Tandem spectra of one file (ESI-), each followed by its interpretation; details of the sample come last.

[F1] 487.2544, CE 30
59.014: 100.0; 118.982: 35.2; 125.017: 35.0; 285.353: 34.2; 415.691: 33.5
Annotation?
Ion formula probably C24H39O10-. This scan alone may not settle the call. Much of the strong signal is not assigned to this ion. tR 7.7 min.

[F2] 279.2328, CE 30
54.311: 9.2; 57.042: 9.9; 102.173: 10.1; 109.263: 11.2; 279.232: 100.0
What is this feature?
Ion formula C18H31O2-; adduct and structure open. May be an in-source fragment. tR 7.7 min.

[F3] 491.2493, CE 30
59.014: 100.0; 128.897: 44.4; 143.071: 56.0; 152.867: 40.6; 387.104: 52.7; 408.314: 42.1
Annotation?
Ion formula probably C23H39O11-. This ion alone may not settle the call. Much of the strong signal is not assigned to this ion. The spectrum may be mixed. tR 7.6 min.

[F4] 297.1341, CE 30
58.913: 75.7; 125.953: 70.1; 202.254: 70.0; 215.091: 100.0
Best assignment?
Ion formula C15H21O6-; adduct and structure open. This scan alone may not settle the call. The spectrum may be mixed. tR 7.7 min.

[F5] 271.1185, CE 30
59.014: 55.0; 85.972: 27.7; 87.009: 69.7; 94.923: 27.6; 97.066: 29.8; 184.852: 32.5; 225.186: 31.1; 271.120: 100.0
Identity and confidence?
Ion formula C13H19O6-; adduct and structure open. This scan alone may not settle the call. (p = 0.96). tR 7.6 min.
Peak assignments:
59.014 = C2H3O2-
87.009 = C3H3O3-
97.066 = C6H9O-
271.120 = C13H19O6- (precursor)

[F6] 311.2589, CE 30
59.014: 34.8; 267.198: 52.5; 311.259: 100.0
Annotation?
Ion formula C19H35O3-; adduct and structure open. This scan alone may not settle the call. The spectrum may be mixed. tR 7.6 min.

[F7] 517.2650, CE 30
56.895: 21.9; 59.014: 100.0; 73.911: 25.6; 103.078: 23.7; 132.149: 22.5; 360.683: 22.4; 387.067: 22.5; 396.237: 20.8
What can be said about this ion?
Ion formula probably C25H41O11-. This ion alone may not settle the call. The spectrum may be mixed. tR 7.6 min.

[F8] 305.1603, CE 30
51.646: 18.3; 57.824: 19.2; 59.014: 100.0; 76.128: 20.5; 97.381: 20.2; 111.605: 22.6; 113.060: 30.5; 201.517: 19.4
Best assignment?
Ion formula C14H25O7-; adduct and structure open. This scan alone may not settle the call. (p = 0.95). tR 7.6 min.
Peak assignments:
59.014 = C2H3O2-
113.060 = C6H9O2-

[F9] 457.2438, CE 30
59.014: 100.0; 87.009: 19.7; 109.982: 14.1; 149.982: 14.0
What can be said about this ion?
Ion formula probably C23H37O9-. (p = 0.72) The spectrum may be mixed. tR 7.6 min.
Peak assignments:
59.014 = C2H3O2-
87.009 = C3H3O3-

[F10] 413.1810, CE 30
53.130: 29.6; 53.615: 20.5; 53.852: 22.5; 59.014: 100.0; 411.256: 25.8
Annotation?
Ion formula probably C20H29O9-. This scan alone may not settle the call. (p = 0.85) The spectrum may be mixed. tR 7.6 min.
Peak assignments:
59.014 = C2H3O2-

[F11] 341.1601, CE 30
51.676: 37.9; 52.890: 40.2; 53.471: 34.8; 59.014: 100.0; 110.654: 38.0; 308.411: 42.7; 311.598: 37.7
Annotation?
Ion formula C17H25O7-; adduct and structure open. This scan alone may not settle the call. The spectrum may be mixed. tR 7.6 min.

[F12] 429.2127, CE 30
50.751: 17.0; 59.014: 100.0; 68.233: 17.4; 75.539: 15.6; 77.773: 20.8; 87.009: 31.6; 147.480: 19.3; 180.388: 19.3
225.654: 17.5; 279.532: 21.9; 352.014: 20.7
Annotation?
Ion formula probably C21H33O9-. This scan alone may not settle the call. Much of the strong signal is not assigned to this ion. The spectrum may be mixed. tR 7.6 min.

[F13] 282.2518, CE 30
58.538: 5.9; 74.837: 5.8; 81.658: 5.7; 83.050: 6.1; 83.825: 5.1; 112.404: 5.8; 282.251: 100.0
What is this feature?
Ion formula C18H33O2-; adduct and structure open. The selected precursor is its M+1 isotope peak. tR 7.6 min.

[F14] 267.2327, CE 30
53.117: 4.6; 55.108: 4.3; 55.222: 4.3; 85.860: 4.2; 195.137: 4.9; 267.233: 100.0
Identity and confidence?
Ion formula C17H31O2-; adduct and structure open. This scan alone may not settle the call. tR 7.7 min.

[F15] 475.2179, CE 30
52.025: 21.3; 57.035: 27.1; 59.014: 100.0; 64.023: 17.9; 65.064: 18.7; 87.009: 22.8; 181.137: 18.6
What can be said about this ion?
Ion formula probably C22H35O11-. (p = 0.65) The spectrum may be mixed. tR 7.7 min.
Peak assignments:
57.035 = C3H5O-
59.014 = C2H3O2-
87.009 = C3H3O3-

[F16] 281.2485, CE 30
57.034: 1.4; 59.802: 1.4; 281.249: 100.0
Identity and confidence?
Ion formula probably C18H33O2-. This scan alone may not settle the call. (p = 0.79). tR 7.6 min.
Peak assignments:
57.034 = C3H5O-
281.249 = C18H33O2- (precursor)

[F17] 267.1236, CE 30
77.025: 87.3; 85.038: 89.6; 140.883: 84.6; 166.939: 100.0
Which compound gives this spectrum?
Ion formula probably C14H19O5-. This ion alone may not settle the call. The spectrum may be mixed. tR 7.6 min.

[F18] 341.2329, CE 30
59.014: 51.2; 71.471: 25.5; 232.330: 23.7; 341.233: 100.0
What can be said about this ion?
Ion formula C19H33O5-; adduct and structure open. This scan alone may not settle the call. (p = 0.97) The spectrum may be mixed. tR 7.7 min.
Peak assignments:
59.014 = C2H3O2-
341.233 = C19H33O5- (precursor)

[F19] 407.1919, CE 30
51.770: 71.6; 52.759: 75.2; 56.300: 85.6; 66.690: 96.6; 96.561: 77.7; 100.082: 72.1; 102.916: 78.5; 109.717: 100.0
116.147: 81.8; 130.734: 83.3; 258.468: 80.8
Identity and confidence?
Ion formula probably C18H31O10-. This ion alone may not settle the call. Much of the strong signal is not assigned to this ion. The spectrum may be mixed. tR 7.7 min.

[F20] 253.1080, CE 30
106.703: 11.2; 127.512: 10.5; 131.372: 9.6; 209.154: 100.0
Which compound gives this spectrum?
Ion formula probably C13H17O5-. This ion alone may not settle the call. The spectrum may be mixed. tR 7.7 min.

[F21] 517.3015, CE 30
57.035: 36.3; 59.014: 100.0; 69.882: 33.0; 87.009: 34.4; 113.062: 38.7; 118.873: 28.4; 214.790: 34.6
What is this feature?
Ion formula probably C26H45O10-. This ion alone may not settle the call. (p = 0.80) The spectrum may be mixed. tR 7.6 min.
Peak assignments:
57.035 = C3H5O-
59.014 = C2H3O2-
87.009 = C3H3O3-
113.062 = C6H9O2-

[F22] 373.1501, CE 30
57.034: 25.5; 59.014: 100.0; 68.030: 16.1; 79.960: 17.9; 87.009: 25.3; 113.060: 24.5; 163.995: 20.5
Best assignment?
Ion formula C17H25O9-; adduct and structure open. This scan alone may not settle the call. (p = 0.90) The spectrum may be mixed. tR 7.6 min.
Peak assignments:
57.034 = C3H5O-
59.014 = C2H3O2-
87.009 = C3H3O3-
113.060 = C6H9O2-

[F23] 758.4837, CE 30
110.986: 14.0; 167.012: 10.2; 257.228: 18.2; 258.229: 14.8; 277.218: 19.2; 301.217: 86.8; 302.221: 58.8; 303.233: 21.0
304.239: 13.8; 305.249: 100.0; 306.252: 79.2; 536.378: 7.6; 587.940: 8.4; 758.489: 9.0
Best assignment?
C44H70O8P-; most likely C44H71O8P as [M-H]-. No structure assigned. The selected precursor is its M+1 isotope peak. (p = 0.86). tR 7.6 min.

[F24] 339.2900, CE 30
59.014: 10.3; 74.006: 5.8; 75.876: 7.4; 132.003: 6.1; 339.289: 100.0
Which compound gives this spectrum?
Ion formula probably C21H39O3-. tR 7.7 min.

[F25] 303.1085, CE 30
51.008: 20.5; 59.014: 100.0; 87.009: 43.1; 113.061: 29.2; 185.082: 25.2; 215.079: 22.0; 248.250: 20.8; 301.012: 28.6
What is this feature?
Ion formula probably C13H19O8-. (p = 0.50) The spectrum may be mixed. tR 7.6 min.
Peak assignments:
51.008 = H3O3-
59.014 = C2H3O2-
87.009 = C3H3O3-
113.061 = C6H9O2-
185.082 = C9H13O4-

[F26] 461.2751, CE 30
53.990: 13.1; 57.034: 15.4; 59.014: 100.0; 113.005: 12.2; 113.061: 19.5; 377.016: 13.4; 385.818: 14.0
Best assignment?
Formula candidates: C23H41O9- (score 0.73, explains 56%). If C23H41O9-: assigned ions: 113.061 C6H9O2-, 59.014 C2H3O2-, 57.034 C3H5O-. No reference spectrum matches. The spectrum may be mixed. tR 7.6 min.

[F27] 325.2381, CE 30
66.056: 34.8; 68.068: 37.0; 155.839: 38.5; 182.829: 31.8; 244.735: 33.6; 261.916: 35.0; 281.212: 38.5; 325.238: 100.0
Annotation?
Ion formula probably C19H33O4-. The spectrum may be mixed. tR 7.6 min.

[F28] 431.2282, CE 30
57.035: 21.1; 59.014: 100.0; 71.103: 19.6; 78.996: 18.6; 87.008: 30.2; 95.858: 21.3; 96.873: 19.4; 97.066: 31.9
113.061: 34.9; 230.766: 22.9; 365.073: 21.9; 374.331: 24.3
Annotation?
Ion formula probably C21H35O9-. (p = 0.68). tR 7.6 min.
Peak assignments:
57.035 = C3H5O-
59.014 = C2H3O2-
87.008 = C3H3O3-
97.066 = C6H9O-
113.061 = C6H9O2-

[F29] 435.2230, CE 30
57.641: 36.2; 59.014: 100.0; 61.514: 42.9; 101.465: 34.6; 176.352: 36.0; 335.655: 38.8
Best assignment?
Ion formula C20H35O10-; adduct and structure open. This scan alone may not settle the call. Much of the strong signal is not assigned to this ion. tR 7.7 min.

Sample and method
Organism: Caenorhabditis elegans
Mass spectrometer: Thermo Orbitrap ID-X Tribrid
Preparation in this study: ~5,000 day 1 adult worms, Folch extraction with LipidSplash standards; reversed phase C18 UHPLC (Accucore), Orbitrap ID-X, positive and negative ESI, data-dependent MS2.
This injection: genotype: osm-8(dr170) ptr-23(dr180) double mutant; medium: NGM plates with OP50, 51 mM NaCl; time: day 1 adult; material: whole worms (day 1 adults); method: negative mode lipidomics, C18
Dataset: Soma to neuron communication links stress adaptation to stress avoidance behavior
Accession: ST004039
